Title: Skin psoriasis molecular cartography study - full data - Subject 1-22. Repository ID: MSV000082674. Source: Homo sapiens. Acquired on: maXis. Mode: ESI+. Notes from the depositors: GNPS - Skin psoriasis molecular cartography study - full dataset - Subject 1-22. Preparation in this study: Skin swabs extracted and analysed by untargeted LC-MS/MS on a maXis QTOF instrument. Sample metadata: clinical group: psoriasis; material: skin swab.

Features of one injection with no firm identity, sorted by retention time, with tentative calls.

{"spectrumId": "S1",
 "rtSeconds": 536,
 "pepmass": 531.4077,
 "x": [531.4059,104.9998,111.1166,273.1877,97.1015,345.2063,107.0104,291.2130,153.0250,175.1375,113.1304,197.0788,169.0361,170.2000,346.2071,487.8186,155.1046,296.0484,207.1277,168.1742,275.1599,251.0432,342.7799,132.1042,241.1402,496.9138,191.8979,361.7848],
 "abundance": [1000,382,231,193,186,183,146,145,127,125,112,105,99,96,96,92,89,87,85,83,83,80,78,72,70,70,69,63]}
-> Ion formula C30H59O5S+; adduct and structure open. A better scan would help confirm this.

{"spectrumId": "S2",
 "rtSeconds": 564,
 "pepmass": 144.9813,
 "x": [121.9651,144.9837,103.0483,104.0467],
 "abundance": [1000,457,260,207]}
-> Ion formula probably C2H7ClO3P+. A better scan would help confirm this. Much of the strong signal is not assigned to this ion.

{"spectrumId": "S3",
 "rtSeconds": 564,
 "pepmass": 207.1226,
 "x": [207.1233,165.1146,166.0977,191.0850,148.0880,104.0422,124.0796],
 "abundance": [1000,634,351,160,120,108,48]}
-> Ion formula probably C10H15N4O+.

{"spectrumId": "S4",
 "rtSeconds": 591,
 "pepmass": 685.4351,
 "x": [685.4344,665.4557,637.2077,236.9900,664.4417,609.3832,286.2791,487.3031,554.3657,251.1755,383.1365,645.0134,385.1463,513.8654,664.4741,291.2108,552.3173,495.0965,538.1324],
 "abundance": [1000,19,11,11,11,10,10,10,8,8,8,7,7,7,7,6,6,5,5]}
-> Ion formula probably C42H63NaO4P+. This ion alone may not settle the call.
